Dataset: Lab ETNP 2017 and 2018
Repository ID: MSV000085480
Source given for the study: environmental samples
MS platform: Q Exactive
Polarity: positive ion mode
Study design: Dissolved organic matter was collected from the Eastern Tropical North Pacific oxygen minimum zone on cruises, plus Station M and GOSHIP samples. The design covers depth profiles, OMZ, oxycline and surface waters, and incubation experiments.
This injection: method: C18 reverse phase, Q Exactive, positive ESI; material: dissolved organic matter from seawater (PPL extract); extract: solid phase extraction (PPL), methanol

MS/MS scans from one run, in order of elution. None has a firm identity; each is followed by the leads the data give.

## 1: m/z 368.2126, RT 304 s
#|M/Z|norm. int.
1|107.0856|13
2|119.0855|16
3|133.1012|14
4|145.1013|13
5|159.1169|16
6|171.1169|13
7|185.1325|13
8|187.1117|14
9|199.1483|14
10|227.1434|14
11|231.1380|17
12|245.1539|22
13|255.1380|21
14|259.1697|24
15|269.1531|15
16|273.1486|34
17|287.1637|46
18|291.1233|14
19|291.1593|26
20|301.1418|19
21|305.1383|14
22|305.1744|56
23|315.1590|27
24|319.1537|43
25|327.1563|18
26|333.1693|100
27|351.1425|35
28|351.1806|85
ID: Probably not a sample metabolite as such: calcium adduct ion, CaC18H34NO4+. Estimated probability 0.53.

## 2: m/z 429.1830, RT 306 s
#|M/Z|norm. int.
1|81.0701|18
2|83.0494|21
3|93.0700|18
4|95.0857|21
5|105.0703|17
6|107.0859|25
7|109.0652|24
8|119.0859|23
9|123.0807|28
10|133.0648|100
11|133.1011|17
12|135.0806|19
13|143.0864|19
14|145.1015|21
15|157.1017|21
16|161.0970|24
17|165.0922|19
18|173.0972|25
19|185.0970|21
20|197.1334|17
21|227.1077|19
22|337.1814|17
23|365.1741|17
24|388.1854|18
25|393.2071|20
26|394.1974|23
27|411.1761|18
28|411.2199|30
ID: Mass differences fit HCl to 393.2071. By mass alone: 157.1017 C12H13+, 123.0807 C8H11O+, 119.0859 C9H11+, 109.0652 C7H9O+, 107.0859 C8H11+.

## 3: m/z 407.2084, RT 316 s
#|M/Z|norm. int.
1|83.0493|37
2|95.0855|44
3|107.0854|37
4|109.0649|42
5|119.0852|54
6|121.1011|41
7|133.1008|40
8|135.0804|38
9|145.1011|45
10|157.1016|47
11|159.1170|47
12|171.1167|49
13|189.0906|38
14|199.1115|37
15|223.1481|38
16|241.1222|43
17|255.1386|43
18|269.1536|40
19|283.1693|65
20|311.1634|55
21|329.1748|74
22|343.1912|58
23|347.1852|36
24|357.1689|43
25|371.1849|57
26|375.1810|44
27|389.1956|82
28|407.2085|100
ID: Mass differences fit CH4O to 375.1810, CH2O2 + H2O to 343.1912. Tentative composition C22H31O7+. This scan alone may not settle the call. Estimated probability 0.72.

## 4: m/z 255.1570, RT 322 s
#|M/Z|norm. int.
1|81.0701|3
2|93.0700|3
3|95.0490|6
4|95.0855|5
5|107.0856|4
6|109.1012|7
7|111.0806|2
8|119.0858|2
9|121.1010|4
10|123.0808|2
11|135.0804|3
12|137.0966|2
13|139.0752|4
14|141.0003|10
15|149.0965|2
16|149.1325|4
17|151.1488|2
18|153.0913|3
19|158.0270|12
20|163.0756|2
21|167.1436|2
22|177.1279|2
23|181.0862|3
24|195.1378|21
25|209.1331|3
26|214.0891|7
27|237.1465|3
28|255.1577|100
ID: Mass differences fit H2O to 237.1465. Ion C14H23O4+, likely [M+H]+ of C14H22O4; structure open. Estimated probability 0.84.

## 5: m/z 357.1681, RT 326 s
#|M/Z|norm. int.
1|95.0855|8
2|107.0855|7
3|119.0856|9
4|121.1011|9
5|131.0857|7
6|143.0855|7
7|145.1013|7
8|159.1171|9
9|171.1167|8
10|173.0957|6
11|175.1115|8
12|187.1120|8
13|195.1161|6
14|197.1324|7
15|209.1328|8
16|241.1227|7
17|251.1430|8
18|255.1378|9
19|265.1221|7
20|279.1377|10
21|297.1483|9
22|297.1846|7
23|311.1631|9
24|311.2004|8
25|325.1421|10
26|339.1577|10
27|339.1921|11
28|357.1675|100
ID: Mass differences fit H2O to 339.1577, CH4O to 325.1421, CH2O2 to 311.1631, C2H4O2 to 297.1483. Tentative composition C19H26NaO5+. Another ion of the same compound would help confirm this. Estimated probability 0.75.

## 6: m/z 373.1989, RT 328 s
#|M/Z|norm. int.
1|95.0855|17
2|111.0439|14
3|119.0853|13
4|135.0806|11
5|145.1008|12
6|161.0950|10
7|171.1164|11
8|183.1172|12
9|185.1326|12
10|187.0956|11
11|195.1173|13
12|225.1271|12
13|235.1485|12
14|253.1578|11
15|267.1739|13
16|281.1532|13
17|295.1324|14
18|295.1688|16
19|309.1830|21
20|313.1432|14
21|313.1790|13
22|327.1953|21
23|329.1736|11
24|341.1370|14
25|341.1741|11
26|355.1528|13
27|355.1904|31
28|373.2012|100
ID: Mass differences fit CH4O to 341.1741, C2H4O2 to 313.1790, CH2O2 + H2O to 309.1830. Tentative composition C22H29O5+. This scan alone may not settle the call. Estimated probability 0.65.

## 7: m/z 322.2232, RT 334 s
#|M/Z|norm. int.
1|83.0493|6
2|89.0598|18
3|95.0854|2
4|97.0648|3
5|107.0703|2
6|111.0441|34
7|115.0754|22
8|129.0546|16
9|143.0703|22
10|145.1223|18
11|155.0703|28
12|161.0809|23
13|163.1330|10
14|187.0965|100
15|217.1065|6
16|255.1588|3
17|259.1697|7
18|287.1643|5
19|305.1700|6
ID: The ion is C15H32NO6+. Estimated probability 1.00.

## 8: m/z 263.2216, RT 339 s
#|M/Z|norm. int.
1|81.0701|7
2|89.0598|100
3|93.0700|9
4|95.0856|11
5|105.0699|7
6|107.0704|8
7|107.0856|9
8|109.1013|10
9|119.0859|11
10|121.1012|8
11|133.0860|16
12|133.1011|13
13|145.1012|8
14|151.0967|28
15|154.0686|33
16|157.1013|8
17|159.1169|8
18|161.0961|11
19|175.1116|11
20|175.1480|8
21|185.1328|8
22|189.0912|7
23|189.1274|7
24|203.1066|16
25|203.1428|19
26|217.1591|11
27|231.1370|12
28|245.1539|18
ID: [M+H]+ of C14H30O4; a weak lead is 2-[2-(2-octoxyethoxy)ethoxy]ethanol, CCCCCCCCOCCOCCOCCO or something close to it. Estimated probability 0.50.
Chance of each structure for C14H30O4 [M+H]+: 20% 2-[2-(2-octoxyethoxy)ethoxy]ethanol, CCCCCCCCOCCOCCOCCO | 80% not listed
